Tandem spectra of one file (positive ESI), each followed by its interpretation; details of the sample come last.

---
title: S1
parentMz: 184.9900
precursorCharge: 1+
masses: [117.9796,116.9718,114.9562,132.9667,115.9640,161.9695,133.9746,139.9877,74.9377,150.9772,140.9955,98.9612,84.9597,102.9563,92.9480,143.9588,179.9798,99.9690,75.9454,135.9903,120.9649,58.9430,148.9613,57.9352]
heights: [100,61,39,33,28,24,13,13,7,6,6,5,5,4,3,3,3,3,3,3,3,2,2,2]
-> Reads as inorganic or metal-containing ion. Confidence 0.80. Retention 481 s.

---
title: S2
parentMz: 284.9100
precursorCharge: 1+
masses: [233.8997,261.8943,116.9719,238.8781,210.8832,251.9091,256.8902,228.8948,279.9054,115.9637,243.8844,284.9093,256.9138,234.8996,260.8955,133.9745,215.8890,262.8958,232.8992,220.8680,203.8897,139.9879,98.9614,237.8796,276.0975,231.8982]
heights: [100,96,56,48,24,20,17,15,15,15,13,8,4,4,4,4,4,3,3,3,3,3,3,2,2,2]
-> Reads as inorganic or metal-containing ion. Confidence 0.80. Retention 482 s.

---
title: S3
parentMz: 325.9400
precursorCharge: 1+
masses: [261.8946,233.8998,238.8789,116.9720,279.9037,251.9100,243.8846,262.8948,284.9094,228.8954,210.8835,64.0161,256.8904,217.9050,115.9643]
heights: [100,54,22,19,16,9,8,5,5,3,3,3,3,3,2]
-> Reads as inorganic or metal-containing ion. Confidence 0.80. Retention 483 s.

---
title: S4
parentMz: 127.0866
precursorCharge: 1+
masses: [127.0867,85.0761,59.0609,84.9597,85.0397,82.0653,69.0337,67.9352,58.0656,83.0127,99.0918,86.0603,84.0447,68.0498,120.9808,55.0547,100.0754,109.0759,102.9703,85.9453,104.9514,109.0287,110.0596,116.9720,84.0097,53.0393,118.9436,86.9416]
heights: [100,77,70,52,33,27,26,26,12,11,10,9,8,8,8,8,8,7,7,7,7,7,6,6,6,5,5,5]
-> Neutral losses: CO to 99.0918, C2H2O to 85.0761, C3H6 to 85.0397, CH3NO to 82.0653. [M+H]+ of C6H10N2O; best candidate, uncertain: 2,4-dimethyl-4,5-dihydro-1H-pyrimidin-6-one, CC1=NC(C)CC(=O)N1. Confidence 0.61. Retention 486 s.
Candidates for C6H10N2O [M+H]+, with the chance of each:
- 2,4-dimethyl-4,5-dihydro-1H-pyrimidin-6-one, CC1=NC(C)CC(=O)N1 (0.61)
- 2-methyl-1,4,5,6-tetrahydro-1,3-diazepin-7-one, CC1=NCCCC(=O)N1 (0.04)
- something else (0.35)

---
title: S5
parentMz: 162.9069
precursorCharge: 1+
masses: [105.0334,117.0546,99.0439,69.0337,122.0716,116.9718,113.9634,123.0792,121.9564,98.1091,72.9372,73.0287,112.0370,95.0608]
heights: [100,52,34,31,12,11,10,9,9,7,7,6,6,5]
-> Reads as inorganic or metal-containing ion. This scan alone may not settle the call. Confidence 0.77. Retention 487 s.

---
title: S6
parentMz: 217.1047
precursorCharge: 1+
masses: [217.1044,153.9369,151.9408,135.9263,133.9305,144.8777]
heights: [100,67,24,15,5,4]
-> Reads as inorganic or metal-containing ion. Confidence 0.80. Retention 489 s.

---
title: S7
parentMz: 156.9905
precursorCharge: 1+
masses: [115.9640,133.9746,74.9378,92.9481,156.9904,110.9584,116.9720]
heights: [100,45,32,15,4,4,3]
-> Reads as inorganic or metal-containing ion. Confidence 0.80. Retention 489 s.

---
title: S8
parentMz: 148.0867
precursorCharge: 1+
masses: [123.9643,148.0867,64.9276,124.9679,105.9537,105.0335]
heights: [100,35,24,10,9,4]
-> Tentative composition C8H10N3+. This ion alone may not settle the call. Much of the strong signal is not assigned to this ion. Retention 489 s.

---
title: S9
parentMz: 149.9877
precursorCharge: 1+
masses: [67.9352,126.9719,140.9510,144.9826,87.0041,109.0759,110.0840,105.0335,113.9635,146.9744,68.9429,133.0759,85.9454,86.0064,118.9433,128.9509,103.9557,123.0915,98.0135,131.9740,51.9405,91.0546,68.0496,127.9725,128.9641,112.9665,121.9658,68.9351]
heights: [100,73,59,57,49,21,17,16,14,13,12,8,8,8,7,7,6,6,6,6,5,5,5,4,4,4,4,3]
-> Not annotated. Retention 490 s.

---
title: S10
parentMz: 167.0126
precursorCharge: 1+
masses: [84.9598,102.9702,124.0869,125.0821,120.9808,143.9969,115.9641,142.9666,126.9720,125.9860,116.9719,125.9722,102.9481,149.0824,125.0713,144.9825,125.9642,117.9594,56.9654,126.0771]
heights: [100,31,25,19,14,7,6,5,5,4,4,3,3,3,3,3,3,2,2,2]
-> Reads as inorganic or metal-containing ion. Confidence 0.80. Retention 490 s.

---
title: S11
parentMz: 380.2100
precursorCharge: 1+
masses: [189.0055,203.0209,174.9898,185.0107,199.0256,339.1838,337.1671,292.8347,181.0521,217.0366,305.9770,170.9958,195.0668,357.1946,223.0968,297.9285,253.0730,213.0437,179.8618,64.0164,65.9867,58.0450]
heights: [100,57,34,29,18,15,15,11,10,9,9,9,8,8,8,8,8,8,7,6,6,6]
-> Reads as metal adduct ion. Confidence 0.57. Retention 491 s.

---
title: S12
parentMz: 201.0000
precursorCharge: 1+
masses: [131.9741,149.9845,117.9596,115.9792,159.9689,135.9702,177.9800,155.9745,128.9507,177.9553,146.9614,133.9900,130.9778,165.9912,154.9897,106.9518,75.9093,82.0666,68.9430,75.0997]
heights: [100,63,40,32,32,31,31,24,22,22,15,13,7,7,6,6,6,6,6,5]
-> Reads as inorganic or metal-containing ion. Confidence 0.80. Retention 491 s.

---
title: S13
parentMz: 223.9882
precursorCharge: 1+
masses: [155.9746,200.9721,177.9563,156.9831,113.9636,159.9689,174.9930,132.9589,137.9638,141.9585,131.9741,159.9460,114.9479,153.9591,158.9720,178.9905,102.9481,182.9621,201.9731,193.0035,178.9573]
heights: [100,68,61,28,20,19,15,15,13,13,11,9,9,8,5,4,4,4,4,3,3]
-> Reads as inorganic or metal-containing ion. Confidence 0.80. Retention 491 s.

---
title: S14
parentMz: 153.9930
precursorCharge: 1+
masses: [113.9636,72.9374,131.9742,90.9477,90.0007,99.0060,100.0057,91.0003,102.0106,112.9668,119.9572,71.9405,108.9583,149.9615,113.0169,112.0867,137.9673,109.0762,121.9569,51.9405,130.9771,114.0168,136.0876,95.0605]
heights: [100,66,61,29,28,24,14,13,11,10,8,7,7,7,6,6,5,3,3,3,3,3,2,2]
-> Probably not a sample metabolite as such: iron adduct ion, FeC3H6N4+. Confidence 0.92. Retention 491 s.

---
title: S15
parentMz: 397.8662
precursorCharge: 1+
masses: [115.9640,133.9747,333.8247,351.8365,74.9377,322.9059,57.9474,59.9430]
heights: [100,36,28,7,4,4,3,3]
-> Reads as inorganic or metal-containing ion. Confidence 0.80. Retention 494 s.

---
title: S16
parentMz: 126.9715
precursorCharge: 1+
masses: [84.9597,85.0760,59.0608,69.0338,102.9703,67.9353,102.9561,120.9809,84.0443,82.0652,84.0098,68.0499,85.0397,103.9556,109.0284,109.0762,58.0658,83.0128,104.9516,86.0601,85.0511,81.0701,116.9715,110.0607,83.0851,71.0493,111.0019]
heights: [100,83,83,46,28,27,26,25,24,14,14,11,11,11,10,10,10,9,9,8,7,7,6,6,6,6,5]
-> Unknown. Retention 495 s.

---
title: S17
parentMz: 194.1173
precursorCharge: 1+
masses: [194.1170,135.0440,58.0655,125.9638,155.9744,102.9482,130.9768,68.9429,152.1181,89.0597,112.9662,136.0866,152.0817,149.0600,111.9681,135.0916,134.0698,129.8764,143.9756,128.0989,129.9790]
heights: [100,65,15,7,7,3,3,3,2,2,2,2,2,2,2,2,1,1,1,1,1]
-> Neutral losses: C3H9N to 135.0440. Likely formula C11H15NO2 ([M+H]+, ion C11H16NO2+). This scan alone may not settle the call. Confidence 0.91. Retention 497 s.

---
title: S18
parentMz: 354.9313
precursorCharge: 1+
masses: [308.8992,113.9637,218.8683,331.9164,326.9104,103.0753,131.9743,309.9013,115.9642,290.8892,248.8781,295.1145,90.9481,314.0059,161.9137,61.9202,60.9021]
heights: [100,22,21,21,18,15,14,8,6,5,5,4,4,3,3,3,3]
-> Reads as inorganic or metal-containing ion. Confidence 0.80. Retention 501 s.

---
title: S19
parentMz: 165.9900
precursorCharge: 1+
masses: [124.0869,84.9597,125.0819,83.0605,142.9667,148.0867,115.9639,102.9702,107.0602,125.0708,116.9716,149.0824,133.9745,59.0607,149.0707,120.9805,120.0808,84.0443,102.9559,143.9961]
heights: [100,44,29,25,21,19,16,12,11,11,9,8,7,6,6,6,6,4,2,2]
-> No annotation. Retention 504 s.

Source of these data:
Sample origin: Homo sapiens
Instrument: Q Exactive
Preparation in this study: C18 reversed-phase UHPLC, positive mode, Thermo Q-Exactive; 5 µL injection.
Sample metadata: time: 10:00; method: C18 reversed-phase, positive mode, Q Exactive
Study: SEED - - part 1 Jan 2018
Keywords: SEED, Human
